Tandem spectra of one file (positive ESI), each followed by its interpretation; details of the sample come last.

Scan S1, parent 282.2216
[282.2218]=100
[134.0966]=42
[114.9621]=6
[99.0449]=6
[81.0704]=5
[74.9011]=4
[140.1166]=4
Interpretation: Tentatively DBDPA, CC(C)(C)c1ccc(Nc2ccc(C(C)(C)C)cc2)cc1 (C20H27N, [M+H]+). Eluted at 8.2 min.
Possible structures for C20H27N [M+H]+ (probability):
- DBDPA, CC(C)(C)c1ccc(Nc2ccc(C(C)(C)C)cc2)cc1: 57%
- not listed: 43%
Peak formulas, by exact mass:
- 81.0704 C6H9+
- 134.0966 C9H12N+
- 282.2218 precursor

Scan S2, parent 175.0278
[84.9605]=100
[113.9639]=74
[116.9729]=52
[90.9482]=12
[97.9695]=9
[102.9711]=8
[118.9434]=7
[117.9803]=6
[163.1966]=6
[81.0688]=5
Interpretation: Likely inorganic or metal-containing ion. Eluted at 8.2 min.

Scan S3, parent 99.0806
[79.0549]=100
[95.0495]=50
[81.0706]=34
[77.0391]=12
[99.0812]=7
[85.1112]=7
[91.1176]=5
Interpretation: Ion C6H11O+, likely [M+H]+ of C6H10O; structure open. Eluted at 8.2 min.

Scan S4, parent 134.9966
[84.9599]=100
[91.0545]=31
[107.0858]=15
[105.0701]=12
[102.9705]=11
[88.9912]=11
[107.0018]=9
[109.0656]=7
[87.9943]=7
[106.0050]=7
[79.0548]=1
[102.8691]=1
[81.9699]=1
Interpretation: Probably not a sample metabolite as such: calcium adduct ion, CaC2H7O4+. Eluted at 8.2 min.

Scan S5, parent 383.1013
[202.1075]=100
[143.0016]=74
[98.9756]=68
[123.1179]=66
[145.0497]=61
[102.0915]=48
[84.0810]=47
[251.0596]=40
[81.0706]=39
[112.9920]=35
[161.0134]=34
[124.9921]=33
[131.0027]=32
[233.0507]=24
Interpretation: Probably not a sample metabolite as such: calcium adduct ion, CaC16H23O8+. This scan alone may not settle the call. Eluted at 8.2 min.

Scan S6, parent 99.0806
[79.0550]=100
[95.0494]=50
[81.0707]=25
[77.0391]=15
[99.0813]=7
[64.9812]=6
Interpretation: Ion C6H11O+, likely [M+H]+ of C6H10O; structure open. Eluted at 8.3 min.

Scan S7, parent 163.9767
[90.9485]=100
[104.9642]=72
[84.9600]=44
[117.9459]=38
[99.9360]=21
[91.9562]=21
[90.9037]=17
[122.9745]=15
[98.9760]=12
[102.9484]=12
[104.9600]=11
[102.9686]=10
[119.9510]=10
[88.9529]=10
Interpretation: Likely inorganic or metal-containing ion. Eluted at 8.3 min.

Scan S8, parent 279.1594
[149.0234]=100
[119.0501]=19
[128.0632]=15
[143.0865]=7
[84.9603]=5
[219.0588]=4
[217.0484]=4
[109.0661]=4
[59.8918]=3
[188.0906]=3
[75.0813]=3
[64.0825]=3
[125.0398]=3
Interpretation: Ion C16H23O4+, likely [M+H]+ of C16H22O4; structure open. Class: Benzene and substituted derivatives. Eluted at 8.3 min.
Possible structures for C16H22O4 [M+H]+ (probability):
- Diisobutyl phthalate, CC(C)COC(=O)c1ccccc1C(=O)OCC(C)C: 11%
- Octyl hydrogen phthalate, CCCCCCCCOC(=O)c1ccccc1C(=O)O: 5%
- Dibutyl phthalate, CCCCOC(=O)c1ccccc1C(=O)OCCCC: 5%
- not listed: 79%
Peak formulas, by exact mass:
- 119.0501 C8H7O+
- 128.0632 C10H8+•
- 143.0865 C11H11+
- 149.0234 C8H5O3+

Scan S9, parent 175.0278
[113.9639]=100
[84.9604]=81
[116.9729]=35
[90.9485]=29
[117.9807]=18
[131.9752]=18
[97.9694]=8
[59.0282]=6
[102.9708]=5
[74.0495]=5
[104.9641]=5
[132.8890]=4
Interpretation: Likely inorganic or metal-containing ion. Eluted at 8.3 min.

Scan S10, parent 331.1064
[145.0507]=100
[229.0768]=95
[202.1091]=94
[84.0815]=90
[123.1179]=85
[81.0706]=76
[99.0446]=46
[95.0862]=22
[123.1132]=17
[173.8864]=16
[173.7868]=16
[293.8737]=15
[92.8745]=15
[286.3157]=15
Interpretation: Low-mass fragments fit 99.0446 C5H7O2+, 95.0862 C7H11+, 84.0815 C5H10N+. Possible markers: 84.0815 (lysine or pipecolate immonium). Eluted at 8.3 min.

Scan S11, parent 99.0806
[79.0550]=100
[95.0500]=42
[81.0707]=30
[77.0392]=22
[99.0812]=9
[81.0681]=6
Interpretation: Ion C6H11O+, likely [M+H]+ of C6H10O; structure open. Eluted at 8.3 min.

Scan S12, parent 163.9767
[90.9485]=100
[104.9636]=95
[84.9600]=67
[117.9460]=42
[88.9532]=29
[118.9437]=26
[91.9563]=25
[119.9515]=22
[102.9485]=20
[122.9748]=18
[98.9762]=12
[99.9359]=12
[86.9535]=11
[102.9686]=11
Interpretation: Likely inorganic or metal-containing ion. Eluted at 8.3 min.

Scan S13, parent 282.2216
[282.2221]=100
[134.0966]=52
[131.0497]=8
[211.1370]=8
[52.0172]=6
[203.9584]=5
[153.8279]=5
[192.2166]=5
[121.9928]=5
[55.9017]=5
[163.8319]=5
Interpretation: Ion C20H28N+, likely [M+H]+ of C20H27N; structure open. Eluted at 8.4 min.
Peak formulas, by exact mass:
- 134.0966 C9H12N+
- 211.1370 C15H17N+•
- 282.2221 precursor

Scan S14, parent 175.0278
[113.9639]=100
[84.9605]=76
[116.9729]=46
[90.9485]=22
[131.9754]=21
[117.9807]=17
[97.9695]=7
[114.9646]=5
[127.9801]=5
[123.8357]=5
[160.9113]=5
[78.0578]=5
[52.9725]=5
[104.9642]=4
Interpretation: Likely inorganic or metal-containing ion. Eluted at 8.4 min.

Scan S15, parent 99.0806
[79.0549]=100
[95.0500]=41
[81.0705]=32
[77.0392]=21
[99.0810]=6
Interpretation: Ion C6H11O+, likely [M+H]+ of C6H10O; structure open. Eluted at 8.4 min.

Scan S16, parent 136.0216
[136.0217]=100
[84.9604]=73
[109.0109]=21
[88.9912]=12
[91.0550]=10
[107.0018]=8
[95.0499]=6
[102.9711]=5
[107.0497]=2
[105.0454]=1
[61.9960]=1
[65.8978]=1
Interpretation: Mass differences fit HCN to 109.0109. Eluted at 8.4 min.

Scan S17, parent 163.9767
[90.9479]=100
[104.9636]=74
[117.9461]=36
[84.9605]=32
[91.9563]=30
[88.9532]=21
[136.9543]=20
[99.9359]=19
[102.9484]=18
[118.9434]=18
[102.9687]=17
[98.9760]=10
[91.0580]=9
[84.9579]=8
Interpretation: Likely inorganic or metal-containing ion. Eluted at 8.4 min.

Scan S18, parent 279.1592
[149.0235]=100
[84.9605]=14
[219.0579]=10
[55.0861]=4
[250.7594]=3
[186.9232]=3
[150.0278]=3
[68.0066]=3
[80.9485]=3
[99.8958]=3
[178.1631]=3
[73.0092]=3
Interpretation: Ion C16H23O4+, likely [M+H]+ of C16H22O4; structure open. Eluted at 8.4 min.
Possible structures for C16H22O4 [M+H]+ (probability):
- Dibutyl phthalate, CCCCOC(=O)c1ccccc1C(=O)OCCCC: 30%
- Diisobutyl phthalate, CC(C)COC(=O)c1ccccc1C(=O)OCC(C)C: 8%
- not listed: 62%
Peak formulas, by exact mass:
- 149.0235 C8H5O3+

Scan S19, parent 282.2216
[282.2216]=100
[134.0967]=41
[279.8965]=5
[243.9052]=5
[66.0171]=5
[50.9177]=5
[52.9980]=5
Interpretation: Ion C20H28N+, likely [M+H]+ of C20H27N; structure open. Eluted at 8.4 min.
Peak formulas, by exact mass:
- 134.0967 C9H12N+
- 282.2216 precursor

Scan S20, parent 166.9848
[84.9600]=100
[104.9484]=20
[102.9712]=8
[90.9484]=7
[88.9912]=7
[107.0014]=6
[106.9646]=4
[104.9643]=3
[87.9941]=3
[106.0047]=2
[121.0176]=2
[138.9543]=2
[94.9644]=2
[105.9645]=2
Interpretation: Likely inorganic or metal-containing ion. Eluted at 8.5 min.

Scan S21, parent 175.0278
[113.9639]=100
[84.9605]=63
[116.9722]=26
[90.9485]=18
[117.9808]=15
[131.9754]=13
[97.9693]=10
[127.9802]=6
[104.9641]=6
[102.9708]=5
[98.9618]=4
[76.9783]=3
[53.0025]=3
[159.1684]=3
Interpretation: Likely inorganic or metal-containing ion. Eluted at 8.5 min.

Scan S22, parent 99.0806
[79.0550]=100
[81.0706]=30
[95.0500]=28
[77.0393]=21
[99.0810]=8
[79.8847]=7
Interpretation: Ion C6H11O+, likely [M+H]+ of C6H10O; structure open. Eluted at 8.5 min.

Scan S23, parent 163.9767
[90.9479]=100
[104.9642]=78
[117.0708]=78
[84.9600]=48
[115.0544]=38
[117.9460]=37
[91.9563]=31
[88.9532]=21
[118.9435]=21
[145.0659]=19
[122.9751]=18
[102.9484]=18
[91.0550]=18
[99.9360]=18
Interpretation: Likely inorganic or metal-containing ion. Eluted at 8.6 min.

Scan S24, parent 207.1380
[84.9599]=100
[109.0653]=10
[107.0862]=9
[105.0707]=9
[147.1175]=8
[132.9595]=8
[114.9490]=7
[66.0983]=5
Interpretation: Best ion formula, uncertain: C13H19O2+. Much of the strong signal is not assigned to this ion. Eluted at 8.6 min.

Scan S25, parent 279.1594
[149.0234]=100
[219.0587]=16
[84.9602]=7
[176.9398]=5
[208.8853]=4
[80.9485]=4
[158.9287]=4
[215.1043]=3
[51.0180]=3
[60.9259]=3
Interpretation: Ion C16H23O4+, likely [M+H]+ of C16H22O4; structure open. Eluted at 8.6 min.
Possible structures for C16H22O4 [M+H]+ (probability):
- Dibutyl phthalate, CCCCOC(=O)c1ccccc1C(=O)OCCCC: 30%
- Diisobutyl phthalate, CC(C)COC(=O)c1ccccc1C(=O)OCC(C)C: 8%
- not listed: 62%
Peak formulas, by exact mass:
- 149.0234 C8H5O3+

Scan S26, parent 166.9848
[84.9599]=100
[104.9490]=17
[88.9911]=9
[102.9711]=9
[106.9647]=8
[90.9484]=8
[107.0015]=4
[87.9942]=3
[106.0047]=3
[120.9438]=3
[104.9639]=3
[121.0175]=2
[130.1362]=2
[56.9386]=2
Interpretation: Likely inorganic or metal-containing ion. Eluted at 8.7 min.

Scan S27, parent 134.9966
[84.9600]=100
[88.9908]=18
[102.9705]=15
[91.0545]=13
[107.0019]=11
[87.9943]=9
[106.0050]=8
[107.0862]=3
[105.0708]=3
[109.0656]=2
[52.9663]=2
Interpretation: Probably not a sample metabolite as such: calcium adduct ion, CaC2H7O4+. Eluted at 8.7 min.

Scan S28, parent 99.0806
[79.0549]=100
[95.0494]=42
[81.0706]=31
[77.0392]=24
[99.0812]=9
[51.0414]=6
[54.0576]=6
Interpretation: Ion C6H11O+, likely [M+H]+ of C6H10O; structure open. Eluted at 8.7 min.

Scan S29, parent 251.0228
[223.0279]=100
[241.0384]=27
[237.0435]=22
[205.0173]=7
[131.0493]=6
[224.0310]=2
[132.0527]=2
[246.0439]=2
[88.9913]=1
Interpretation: Likely metal adduct ion. Eluted at 8.7 min.

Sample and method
MS platform: Thermo Fusion
Material: metabolite standards
Run type: standard
Project: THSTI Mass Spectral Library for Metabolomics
Tags: metabolomics, standards
MassIVE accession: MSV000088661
